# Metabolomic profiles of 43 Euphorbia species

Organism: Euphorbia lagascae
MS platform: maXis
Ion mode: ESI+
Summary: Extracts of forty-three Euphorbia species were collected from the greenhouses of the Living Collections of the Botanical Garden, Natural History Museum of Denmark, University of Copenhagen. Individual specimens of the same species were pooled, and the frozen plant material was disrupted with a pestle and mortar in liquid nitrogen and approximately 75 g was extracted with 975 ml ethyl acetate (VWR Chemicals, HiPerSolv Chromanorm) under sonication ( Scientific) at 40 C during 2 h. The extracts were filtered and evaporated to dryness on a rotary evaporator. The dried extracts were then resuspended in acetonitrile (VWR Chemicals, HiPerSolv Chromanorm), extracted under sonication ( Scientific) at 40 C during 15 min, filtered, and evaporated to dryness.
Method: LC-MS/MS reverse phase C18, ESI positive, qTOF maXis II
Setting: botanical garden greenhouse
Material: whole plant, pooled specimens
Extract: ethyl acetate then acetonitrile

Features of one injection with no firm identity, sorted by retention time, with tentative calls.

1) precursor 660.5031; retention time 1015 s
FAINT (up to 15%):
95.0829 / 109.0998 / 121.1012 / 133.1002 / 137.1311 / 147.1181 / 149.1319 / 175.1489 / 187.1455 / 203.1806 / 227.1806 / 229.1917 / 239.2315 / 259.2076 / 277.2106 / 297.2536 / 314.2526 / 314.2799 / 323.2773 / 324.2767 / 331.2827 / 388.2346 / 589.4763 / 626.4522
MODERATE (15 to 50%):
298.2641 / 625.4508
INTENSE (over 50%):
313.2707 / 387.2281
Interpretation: Low-mass fragments fit 137.1311 C10H17+, 109.0998 C8H13+. No formula scored well. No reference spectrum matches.

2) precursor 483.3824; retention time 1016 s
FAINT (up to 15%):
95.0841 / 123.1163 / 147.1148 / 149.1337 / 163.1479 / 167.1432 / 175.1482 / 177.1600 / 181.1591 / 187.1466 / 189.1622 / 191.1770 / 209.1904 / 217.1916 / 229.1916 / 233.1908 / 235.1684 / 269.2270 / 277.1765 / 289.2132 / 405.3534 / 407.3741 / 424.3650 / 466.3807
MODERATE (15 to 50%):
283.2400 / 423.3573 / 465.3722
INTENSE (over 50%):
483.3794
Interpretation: Ion formula C32H51O3+; adduct and structure open. This scan alone may not settle the call.
Peak formulas, by exact mass: 95.0841 C7H11+; 123.1163 C9H15+; 187.1466 C14H19+; 189.1622 C14H21+; 191.1770 C14H23+; 235.1684 C15H23O2+; 277.1765 C17H25O3+; 283.2400 C21H31+; 289.2132 C19H29O2+; 423.3573 C30H47O+ (C2H4O2 lost); 424.3650 C30H48O+•; 483.3794 C32H51O3+ (precursor)

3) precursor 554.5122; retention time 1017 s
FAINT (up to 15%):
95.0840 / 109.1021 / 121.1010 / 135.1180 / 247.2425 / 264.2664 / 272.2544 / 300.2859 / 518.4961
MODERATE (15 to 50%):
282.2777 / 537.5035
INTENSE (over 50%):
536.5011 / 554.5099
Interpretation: Precursor loses H2O to 536.5011. Tentative formulas, best first: C34H68NO4+ (score 0.96, explains 49%). Top candidate: [M+H]+ of C34H67NO4. Under C34H68NO4+: main product ions: 536.5011 C34H66NO3+, 300.2859 C18H38NO2+, 282.2777 C18H36NO+, 264.2664 C18H34N+. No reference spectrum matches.

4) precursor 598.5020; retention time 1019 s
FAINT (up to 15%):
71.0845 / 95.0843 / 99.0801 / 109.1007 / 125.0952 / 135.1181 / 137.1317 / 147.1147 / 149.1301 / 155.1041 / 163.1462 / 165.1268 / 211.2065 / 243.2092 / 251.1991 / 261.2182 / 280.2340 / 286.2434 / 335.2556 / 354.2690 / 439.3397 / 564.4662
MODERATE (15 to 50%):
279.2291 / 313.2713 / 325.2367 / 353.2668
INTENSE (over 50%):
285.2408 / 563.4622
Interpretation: Tentative composition C35H68NO6+.
Peak formulas, by exact mass: 95.0843 C7H11+; 99.0801 C6H11O+; 109.1007 C8H13+; 163.1462 C12H19+; 165.1268 C11H17O+; 243.2092 C18H27+; 251.1991 C16H27O2+; 261.2182 C18H29O+; 279.2291 C18H31O2+; 285.2408 C17H33O3+; 313.2713 C19H37O3+; 325.2367 C22H31NO+•; 353.2668 C21H37O4+; 439.3397 C26H47O5+; 563.4622 C35H63O5+ (H2O + NH3 lost)

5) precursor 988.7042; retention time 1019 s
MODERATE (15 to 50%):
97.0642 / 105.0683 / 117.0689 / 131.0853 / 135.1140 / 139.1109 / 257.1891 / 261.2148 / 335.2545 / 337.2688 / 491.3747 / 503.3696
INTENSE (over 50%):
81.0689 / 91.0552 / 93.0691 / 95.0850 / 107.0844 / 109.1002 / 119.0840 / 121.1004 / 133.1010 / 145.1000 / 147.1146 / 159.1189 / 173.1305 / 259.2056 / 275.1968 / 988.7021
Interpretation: Low-mass fragments fit 173.1305 C13H17+, 145.1000 C11H13+, 139.1109 C9H15O+, 131.0853 C10H11+, 119.0840 C9H11+, 117.0689 C9H9+, 109.1002 C8H13+, 107.0844 C8H11+, 105.0683 C8H9+, 97.0642 C6H9O+, 95.0850 C7H11+, 93.0691 C7H9+, 81.0689 C6H9+. No formula scored well. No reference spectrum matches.

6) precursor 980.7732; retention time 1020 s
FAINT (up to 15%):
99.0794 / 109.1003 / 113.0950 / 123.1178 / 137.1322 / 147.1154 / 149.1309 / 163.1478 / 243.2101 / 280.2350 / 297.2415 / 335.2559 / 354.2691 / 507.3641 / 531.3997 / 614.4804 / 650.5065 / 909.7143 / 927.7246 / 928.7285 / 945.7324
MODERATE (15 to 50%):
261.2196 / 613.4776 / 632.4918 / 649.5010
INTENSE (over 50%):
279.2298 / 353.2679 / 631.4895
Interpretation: Low-mass fragments fit 137.1322 C10H17+, 109.1003 C8H13+. No formula scored well. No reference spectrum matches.

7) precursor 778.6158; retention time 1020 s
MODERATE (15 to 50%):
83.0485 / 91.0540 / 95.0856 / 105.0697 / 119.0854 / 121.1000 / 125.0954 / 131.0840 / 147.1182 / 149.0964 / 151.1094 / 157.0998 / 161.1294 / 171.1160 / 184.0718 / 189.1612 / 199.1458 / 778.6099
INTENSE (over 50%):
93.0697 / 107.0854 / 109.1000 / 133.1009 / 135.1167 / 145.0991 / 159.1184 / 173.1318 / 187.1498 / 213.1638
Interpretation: Low-mass fragments fit 173.1318 C13H17+, 171.1160 C13H15+, 157.0998 C12H13+, 145.0991 C11H13+, 131.0840 C10H11+, 125.0954 C8H13O+, 119.0854 C9H11+, 109.1000 C8H13+, 107.0854 C8H11+, 105.0697 C8H9+, 95.0856 C7H11+, 93.0697 C7H9+, 91.0540 C7H7+. Often a marker: 91.0540 (benzyl or tropylium); isomers are possible. No formula scored well. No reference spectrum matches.

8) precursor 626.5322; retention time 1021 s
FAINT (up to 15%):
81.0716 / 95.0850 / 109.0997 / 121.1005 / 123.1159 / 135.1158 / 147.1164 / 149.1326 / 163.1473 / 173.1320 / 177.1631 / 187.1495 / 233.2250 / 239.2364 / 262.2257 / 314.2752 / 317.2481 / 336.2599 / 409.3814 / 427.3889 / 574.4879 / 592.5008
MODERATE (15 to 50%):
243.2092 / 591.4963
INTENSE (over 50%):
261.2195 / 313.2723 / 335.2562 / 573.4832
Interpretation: Tentative composition C37H72NO6+.
Peak formulas, by exact mass: 95.0850 C7H11+; 109.0997 C8H13+; 123.1159 C9H15+; 163.1473 C12H19+; 173.1320 C13H17+; 177.1631 C13H21+; 239.2364 C16H31O+; 243.2092 C18H27+; 261.2195 C18H29O+; 313.2723 C19H37O3+; 335.2562 C21H35O3+; 573.4832 C37H65O4+ (2 H2O + NH3 lost); 591.4963 C37H67O5+ (H2O + NH3 lost)
